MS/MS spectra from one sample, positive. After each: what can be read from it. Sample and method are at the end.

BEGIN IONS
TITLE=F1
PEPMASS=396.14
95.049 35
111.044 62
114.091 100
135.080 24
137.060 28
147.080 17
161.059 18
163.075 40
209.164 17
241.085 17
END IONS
Small ions: 114.091 C6H12NO+, 111.044 C6H7O2+, 95.049 C6H7O+. Retention time: 160 s.

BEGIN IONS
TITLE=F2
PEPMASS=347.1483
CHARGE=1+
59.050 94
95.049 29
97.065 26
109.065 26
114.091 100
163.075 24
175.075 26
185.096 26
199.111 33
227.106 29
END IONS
Small ions: 114.091 C6H12NO+, 109.065 C7H9O+, 97.065 C6H9O+, 95.049 C6H7O+, 59.050 C3H7O+. Retention time: 148 s.

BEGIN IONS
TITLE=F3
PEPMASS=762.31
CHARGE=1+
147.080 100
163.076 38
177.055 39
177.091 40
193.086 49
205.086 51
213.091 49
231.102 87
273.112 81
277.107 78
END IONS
Unknown. Retention time: 121 s.

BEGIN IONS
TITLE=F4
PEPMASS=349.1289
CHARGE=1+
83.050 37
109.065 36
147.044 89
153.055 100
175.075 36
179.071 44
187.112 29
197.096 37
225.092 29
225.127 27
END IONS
Small ions: 153.055 C8H9O3+, 109.065 C7H9O+, 83.050 C5H7O+. Retention time: 159 s.

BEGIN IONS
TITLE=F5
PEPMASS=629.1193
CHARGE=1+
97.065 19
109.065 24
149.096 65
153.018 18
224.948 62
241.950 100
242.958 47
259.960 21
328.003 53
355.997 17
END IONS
Small ions: 109.065 C7H9O+, 97.065 C6H9O+. Retention time: 180 s.

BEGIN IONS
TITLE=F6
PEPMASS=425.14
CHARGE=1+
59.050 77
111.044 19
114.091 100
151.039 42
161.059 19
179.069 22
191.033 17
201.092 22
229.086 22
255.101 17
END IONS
Small ions: 114.091 C6H12NO+, 111.044 C6H7O2+, 59.050 C3H7O+. Retention time: 172 s.

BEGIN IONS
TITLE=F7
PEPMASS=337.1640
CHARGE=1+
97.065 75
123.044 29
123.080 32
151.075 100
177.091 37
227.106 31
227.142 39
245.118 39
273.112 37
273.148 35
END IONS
Small ions: 123.080 C8H11O+, 123.044 C7H7O2+, 97.065 C6H9O+. Retention time: 166 s.

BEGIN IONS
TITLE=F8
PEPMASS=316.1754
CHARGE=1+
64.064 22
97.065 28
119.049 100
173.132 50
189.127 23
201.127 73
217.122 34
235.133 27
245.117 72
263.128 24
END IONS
Small ions: 97.065 C6H9O+. Retention time: 119 s.

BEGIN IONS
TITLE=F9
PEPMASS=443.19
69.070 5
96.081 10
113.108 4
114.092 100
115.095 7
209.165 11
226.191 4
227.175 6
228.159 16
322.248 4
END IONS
Small ions: 114.092 C6H12NO+, 96.081 C6H10N+, 69.070 C5H9+. Retention time: 164 s.

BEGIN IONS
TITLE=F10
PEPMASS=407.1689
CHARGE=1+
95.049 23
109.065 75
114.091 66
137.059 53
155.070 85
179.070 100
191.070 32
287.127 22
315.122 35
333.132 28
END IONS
Small ions: 114.091 C6H12NO+, 109.065 C7H9O+, 95.049 C6H7O+. Retention time: 149 s.

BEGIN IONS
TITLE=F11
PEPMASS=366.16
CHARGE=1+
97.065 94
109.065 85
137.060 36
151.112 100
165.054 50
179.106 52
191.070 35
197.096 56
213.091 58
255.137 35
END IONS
Small ions: 109.065 C7H9O+, 97.065 C6H9O+. Retention time: 138 s.

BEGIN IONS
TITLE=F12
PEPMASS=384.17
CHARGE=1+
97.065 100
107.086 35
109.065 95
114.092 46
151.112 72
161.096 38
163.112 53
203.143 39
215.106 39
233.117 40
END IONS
Small ions: 151.112 C10H15O+, 114.092 C6H12NO+, 109.065 C7H9O+, 107.086 C8H11+, 97.065 C6H9O+. Retention time: 138 s.

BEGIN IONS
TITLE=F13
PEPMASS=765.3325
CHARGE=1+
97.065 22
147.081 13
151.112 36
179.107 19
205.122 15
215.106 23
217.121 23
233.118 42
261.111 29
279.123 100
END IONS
Small ions: 97.065 C6H9O+. Retention time: 139 s.

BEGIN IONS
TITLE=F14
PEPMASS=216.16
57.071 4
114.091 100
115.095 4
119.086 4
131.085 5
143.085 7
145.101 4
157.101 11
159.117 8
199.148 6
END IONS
Small ions: 159.117 C12H15+, 157.101 C12H13+, 143.085 C11H11+, 114.091 C6H12NO+. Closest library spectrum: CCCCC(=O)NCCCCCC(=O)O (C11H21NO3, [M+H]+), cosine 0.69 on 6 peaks; too weak to name it. Retention time: 142 s.

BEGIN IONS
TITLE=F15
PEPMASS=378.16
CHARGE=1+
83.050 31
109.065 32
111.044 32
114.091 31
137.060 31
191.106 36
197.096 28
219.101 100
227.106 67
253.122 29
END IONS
Small ions: 114.091 C6H12NO+, 111.044 C6H7O2+, 109.065 C7H9O+, 83.050 C5H7O+. Retention time: 142 s.

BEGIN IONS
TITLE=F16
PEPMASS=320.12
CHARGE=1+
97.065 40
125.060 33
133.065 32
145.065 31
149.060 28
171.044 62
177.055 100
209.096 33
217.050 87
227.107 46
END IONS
Small ions: 125.060 C7H9O2+, 97.065 C6H9O+. Retention time: 123 s.

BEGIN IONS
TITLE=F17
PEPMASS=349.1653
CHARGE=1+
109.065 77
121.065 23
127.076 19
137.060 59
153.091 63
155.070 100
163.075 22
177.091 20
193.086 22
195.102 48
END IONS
Small ions: 155.070 C8H11O3+, 127.076 C7H11O2+, 121.065 C8H9O+, 109.065 C7H9O+. Retention time: 144 s.

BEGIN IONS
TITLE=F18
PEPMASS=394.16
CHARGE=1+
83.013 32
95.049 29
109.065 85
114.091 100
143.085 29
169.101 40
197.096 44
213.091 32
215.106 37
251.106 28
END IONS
Small ions: 169.101 C13H13+, 143.085 C11H11+, 114.091 C6H12NO+, 109.065 C7H9O+, 95.049 C6H7O+, 83.013 C4H3O2+. Retention time: 158 s.

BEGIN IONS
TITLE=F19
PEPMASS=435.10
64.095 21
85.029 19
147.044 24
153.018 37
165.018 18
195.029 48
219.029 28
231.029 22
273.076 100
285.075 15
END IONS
Small ions: 85.029 C4H5O2+. Retention time: 116 s.

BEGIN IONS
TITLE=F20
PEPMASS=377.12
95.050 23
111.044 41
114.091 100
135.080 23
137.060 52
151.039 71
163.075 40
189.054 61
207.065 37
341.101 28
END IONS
Small ions: 114.091 C6H12NO+, 111.044 C6H7O2+, 95.050 C6H7O+. Retention time: 154 s.

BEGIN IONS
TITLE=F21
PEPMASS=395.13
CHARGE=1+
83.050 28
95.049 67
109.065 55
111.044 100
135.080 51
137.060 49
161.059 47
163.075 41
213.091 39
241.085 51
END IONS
Small ions: 111.044 C6H7O2+, 109.065 C7H9O+, 95.049 C6H7O+, 83.050 C5H7O+. Retention time: 158 s.

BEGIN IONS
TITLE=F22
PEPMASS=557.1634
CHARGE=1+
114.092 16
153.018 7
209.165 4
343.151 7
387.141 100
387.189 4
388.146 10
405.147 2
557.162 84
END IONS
Small ions: 114.092 C6H12NO+. Retention time: 179 s.

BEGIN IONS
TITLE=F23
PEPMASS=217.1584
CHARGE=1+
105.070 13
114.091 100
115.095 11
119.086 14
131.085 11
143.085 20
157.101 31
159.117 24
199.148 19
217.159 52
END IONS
Small ions: 159.117 C12H15+, 157.101 C12H13+, 143.085 C11H11+, 131.085 C10H11+, 119.086 C9H11+, 105.070 C8H9+. Retention time: 142 s.

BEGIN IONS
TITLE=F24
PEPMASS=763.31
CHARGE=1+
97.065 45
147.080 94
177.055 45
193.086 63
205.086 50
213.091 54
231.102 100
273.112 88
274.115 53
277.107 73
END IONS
Small ions: 97.065 C6H9O+. Retention time: 122 s.

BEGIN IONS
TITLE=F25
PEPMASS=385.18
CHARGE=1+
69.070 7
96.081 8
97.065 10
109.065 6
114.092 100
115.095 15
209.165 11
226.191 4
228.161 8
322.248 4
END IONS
Small ions: 114.092 C6H12NO+, 109.065 C7H9O+, 97.065 C6H9O+, 96.081 C6H10N+, 69.070 C5H9+. Retention time: 145 s.

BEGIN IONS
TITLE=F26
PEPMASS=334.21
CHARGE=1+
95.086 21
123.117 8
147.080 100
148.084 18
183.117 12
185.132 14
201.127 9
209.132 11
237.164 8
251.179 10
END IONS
Small ions: 123.117 C9H15+, 95.086 C7H11+. Retention time: 164 s.

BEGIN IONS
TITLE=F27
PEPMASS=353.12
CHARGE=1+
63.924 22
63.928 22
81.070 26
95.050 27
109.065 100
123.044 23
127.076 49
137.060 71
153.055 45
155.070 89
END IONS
Small ions: 155.070 C8H11O3+, 153.055 C8H9O3+, 127.076 C7H11O2+, 123.044 C7H7O2+, 109.065 C7H9O+, 95.050 C6H7O+, 81.070 C6H9+. Retention time: 116 s.

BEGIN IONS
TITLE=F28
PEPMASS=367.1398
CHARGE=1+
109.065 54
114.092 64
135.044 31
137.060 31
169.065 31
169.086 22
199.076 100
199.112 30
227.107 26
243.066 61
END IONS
Small ions: 114.092 C6H12NO+, 109.065 C7H9O+. Retention time: 163 s.

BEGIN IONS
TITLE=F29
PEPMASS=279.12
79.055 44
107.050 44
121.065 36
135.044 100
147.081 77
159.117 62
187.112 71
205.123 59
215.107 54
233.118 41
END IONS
Small ions: 121.065 C8H9O+, 107.050 C7H7O+, 79.055 C6H7+. Retention time: 146 s.

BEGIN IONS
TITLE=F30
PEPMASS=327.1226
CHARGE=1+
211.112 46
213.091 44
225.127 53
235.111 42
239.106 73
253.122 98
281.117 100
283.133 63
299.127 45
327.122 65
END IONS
Not annotated. Retention time: 128 s.

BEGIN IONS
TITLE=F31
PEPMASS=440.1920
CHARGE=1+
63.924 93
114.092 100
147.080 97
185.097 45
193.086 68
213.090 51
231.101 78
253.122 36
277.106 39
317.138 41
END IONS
Small ions: 114.092 C6H12NO+. Retention time: 176 s.

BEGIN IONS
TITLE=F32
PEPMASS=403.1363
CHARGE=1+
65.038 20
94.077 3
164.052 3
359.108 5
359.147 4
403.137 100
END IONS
Small ions: 65.038 C5H5+. Retention time: 123 s.

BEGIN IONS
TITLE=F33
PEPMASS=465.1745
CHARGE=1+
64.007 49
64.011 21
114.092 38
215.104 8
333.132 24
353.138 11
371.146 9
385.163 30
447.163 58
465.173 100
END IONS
Small ions: 114.092 C6H12NO+. Retention time: 163 s.

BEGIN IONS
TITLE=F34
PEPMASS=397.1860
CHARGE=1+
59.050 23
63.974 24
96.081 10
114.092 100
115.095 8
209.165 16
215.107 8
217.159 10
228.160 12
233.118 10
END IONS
Small ions: 114.092 C6H12NO+, 96.081 C6H10N+, 59.050 C3H7O+. Retention time: 176 s.

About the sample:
Sample origin: Euphorbiaceae
Mass spectrometer: Q-Exactive Plus
Preparation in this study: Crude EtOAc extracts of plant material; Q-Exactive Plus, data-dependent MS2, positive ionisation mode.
Method: Q-Exactive Plus, ddMS2, positive mode
Extract: ethyl acetate
Material: plant crude extract
Setting: New Caledonia
Data set: New Caledonian Euphorbiaceae part1
Tags: euphorbiaceae, new-caledonia
Repository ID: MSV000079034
